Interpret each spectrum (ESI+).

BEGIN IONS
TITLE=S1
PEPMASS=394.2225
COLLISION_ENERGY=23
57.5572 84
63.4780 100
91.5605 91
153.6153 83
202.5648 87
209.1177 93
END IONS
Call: Best ion formula, uncertain: C21H32NO6+. Another ion of the same compound would help confirm this. RT = 12.4 min

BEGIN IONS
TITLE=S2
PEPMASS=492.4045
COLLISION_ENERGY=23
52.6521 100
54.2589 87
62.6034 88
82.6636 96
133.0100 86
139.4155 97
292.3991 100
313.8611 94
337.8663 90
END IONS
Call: Best ion formula, uncertain: C30H54NO4+. This scan alone may not settle the call. Much of the strong signal is not assigned to this ion. RT = 12.4 min

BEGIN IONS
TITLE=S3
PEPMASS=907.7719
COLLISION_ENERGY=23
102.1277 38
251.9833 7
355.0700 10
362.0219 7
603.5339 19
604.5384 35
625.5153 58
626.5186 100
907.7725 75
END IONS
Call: Ion formula C57H104NaO6+; adduct and structure open. This scan alone may not settle the call. RT = 12.4 min

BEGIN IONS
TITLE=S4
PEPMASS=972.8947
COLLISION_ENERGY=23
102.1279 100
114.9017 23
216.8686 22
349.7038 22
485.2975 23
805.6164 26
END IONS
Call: Best ion formula, uncertain: C62H118NO6+. Much of the strong signal is not assigned to this ion. RT = 12.4 min

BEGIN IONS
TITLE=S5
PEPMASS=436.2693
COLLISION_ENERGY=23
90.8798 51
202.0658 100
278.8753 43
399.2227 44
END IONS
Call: Best ion formula, uncertain: C24H38NO6+. Much of the strong signal is not assigned to this ion. RT = 12.4 min

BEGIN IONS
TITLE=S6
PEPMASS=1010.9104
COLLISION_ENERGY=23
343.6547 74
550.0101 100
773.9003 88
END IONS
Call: Best ion formula, uncertain: C65H120NO6+. This scan alone may not settle the call. RT = 12.4 min

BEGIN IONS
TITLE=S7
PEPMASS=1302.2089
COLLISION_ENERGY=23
135.1167 7 C10H15+
147.1171 4 C11H15+
161.1325 9 C12H17+
243.2108 4 C18H27+
257.2273 5
287.2752 5
369.3516 100 C27H45+
370.3553 42
413.0071 4
793.7526 5
END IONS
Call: Likely the lipid CE 18:1 (C45H78O2, [2M+H]+). Another ion of the same compound would help confirm this. RT = 12.4 min

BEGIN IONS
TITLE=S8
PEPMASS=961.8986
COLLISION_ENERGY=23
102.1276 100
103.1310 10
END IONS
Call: Best ion formula, uncertain: C61H118NO6+. The selected precursor is its M+1 isotope peak. RT = 12.3 min

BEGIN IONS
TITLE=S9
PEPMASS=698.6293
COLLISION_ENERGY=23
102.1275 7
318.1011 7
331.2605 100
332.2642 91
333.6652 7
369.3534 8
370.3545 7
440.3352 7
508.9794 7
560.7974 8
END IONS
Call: Ion formula C42H84NO6+; adduct and structure open. This scan alone may not settle the call. RT = 12.5 min

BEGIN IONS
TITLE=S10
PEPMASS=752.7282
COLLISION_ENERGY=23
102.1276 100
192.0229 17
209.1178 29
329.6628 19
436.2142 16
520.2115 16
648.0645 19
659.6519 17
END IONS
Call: Best ion formula, uncertain: C51H94NO2+. This scan alone may not settle the call. RT = 12.3 min

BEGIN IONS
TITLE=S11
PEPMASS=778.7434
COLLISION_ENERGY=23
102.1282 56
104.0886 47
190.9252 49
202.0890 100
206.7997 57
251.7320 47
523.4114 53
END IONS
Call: Best ion formula, uncertain: C53H96NO2+. This scan alone may not settle the call. Much of the strong signal is not assigned to this ion. RT = 12.4 min

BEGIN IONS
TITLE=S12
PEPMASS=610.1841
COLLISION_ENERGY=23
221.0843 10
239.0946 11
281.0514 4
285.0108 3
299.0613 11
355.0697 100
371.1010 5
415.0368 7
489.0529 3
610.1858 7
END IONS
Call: Reads as siloxane background ion. RT = 12.4 min

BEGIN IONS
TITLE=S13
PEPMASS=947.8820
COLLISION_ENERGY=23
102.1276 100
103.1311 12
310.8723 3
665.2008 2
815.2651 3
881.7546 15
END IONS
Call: Best ion formula, uncertain: C60H116NO6+. The selected precursor is its M+1 isotope peak. RT = 12.5 min

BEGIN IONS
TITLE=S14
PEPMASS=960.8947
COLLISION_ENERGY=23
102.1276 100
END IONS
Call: Best ion formula, uncertain: C61H118NO6+. RT = 12.5 min

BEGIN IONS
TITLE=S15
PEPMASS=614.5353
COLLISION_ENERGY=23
74.0346 12
223.0854 12
309.2863 12
341.7440 13
357.0685 15
369.2997 22 C22H41O4+
397.3314 45 C24H45O4+
415.2549 12
425.3622 100 C26H49O4+
453.3928 90 C28H53O4+
END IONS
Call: Best ion formula, uncertain: C36H72NO6+. RT = 12.4 min

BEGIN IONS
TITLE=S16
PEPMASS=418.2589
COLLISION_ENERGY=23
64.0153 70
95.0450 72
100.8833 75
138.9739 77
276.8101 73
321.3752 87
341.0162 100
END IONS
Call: Best ion formula, uncertain: C24H36NO5+. Another ion of the same compound would help confirm this. Much of the strong signal is not assigned to this ion. RT = 12.5 min

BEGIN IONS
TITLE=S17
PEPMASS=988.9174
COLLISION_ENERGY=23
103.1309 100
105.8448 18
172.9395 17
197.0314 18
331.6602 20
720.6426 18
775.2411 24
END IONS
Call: Best ion formula, uncertain: C63H120NO6+. The selected precursor is its M+2 isotope peak. RT = 12.5 min

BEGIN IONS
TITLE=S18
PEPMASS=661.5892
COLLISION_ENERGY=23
131.9164 1
143.8856 1
202.0657 2
293.2454 24 C17H34NaO2+
294.2635 1
369.3511 3 C27H45+
453.1259 1
661.5889 100 precursor
END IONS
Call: [M+Na]+ of C44H78O2; probably CCCCCCCCCCCCCCCCC(=O)OC1CCC2(C)C(=CCC3C2CCC2(C)C(C(C)CCCC(C)C)CCC32)C1 or a near isomer. RT = 12.4 min.
Ranked candidates for C44H78O2 [M+Na]+: CCCCCCCCCCCCCCCCC(=O)OC1CCC2(C)C(=CCC3C2CCC2(C)C(C(C)CCCC(C)C)CCC32)C1, p=0.26 | CCCCCCCCCCCCCCC(C=O)COC1CCC2(C)C(=CCC3C2CCC2(C)C(C(C)CCCC(C)C)CCC32)C1, p=0.04 | other, p=0.70

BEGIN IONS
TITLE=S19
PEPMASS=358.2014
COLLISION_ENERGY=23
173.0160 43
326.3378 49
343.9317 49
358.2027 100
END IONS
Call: Best ion formula, uncertain: C21H28NO4+. This scan alone may not settle the call. RT = 12.4 min

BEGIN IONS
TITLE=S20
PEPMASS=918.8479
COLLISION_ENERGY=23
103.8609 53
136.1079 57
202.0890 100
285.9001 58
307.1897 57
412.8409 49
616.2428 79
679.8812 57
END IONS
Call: Best ion formula, uncertain: C58H112NO6+. Much of the strong signal is not assigned to this ion. RT = 12.3 min

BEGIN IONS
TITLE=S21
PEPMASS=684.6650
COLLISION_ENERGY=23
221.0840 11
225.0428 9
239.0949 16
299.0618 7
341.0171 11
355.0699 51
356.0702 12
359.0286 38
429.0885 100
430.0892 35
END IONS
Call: Reads as siloxane background ion. The spectrum may be mixed. RT = 12.3 min

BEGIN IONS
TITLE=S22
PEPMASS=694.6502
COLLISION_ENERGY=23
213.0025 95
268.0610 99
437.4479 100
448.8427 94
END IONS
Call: Best ion formula, uncertain: C47H84NO2+. Another ion of the same compound would help confirm this. Much of the strong signal is not assigned to this ion. RT = 12.4 min

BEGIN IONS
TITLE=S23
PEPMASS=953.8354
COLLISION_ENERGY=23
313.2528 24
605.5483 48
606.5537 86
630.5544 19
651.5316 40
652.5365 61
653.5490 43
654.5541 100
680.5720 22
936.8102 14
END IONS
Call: Ion formula C61H110NO6+; adduct and structure open. The selected precursor is its M+1 isotope peak. RT = 12.5 min

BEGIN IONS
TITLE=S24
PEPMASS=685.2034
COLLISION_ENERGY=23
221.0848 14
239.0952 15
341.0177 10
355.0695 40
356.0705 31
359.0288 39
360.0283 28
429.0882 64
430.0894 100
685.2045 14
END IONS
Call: Reads as siloxane background ion. RT = 12.3 min

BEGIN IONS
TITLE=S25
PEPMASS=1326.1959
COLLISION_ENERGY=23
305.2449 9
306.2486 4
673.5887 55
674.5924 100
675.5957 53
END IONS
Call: Best ion formula, uncertain: C90H156NaO4+. The selected precursor is its M+2 isotope peak. RT = 12.4 min

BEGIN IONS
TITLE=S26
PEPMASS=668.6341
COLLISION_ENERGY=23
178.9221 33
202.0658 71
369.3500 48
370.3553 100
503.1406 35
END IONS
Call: Best ion formula, uncertain: C45H82NO2+. Much of the strong signal is not assigned to this ion. RT = 12.3 min

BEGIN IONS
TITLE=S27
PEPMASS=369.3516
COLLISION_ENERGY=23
57.0699 3 C4H9+
81.0699 3 C6H9+
109.1012 2 C8H13+
127.1117 6
135.1167 4 C10H15+
147.1167 5 C11H15+
161.1325 5 C12H17+
175.1482 2 C13H19+
243.2107 3 C18H27+
369.3513 100 precursor
END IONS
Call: Ion formula C27H45+; adduct and structure open. Possibly formed in the source. RT = 12.5 min

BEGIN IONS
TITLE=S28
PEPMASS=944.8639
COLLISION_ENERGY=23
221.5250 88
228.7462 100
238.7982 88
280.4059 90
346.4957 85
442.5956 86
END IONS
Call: Best ion formula, uncertain: C60H114NO6+. This scan alone may not settle the call. Much of the strong signal is not assigned to this ion. RT = 12.4 min

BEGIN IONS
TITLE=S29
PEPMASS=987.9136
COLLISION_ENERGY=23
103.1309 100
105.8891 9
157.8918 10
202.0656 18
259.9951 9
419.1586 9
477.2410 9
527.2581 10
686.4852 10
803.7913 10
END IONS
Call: Best ion formula, uncertain: C63H120NO6+. The selected precursor is its M+1 isotope peak. RT = 12.4 min

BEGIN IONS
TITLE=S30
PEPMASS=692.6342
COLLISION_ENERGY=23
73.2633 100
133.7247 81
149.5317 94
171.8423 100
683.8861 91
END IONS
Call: Best ion formula, uncertain: C47H82NO2+. This scan alone may not settle the call. Much of the strong signal is not assigned to this ion. RT = 12.3 min

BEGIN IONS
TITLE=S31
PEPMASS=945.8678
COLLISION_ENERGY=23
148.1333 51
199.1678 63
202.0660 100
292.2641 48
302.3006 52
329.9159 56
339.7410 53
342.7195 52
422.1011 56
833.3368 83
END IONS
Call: Best ion formula, uncertain: C60H114NO6+. The selected precursor is its M+1 isotope peak. RT = 12.5 min

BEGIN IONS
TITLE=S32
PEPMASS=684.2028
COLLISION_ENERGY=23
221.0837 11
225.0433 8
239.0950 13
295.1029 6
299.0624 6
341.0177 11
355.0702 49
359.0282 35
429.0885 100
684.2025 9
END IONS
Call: Reads as siloxane background ion. RT = 12.3 min

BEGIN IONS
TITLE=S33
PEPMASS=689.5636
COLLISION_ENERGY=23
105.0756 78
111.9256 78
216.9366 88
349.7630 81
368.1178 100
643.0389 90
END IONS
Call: Best ion formula, uncertain: C45H78KO2+. Another ion of the same compound would help confirm this. Much of the strong signal is not assigned to this ion. RT = 12.4 min

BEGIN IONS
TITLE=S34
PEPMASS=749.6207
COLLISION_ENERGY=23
111.8446 1
223.0267 1
312.7499 1
381.2765 13 C24H38NaO2+
462.6865 1
523.5767 1
658.2957 1
749.6202 100 precursor
END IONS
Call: Tentatively the lipid CE 24:5 (C51H82O2, [M+Na]+). Another ion of the same compound would help confirm this. RT = 12.5 min

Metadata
Species: Homo sapiens
Acquired on: Thermo Orbitrap Exploris 240
Strain: HFF-hTERT fibroblasts
Time: 24 hours post infection
Material: cultured fibroblast cells
Treatment: mock infection
Sample: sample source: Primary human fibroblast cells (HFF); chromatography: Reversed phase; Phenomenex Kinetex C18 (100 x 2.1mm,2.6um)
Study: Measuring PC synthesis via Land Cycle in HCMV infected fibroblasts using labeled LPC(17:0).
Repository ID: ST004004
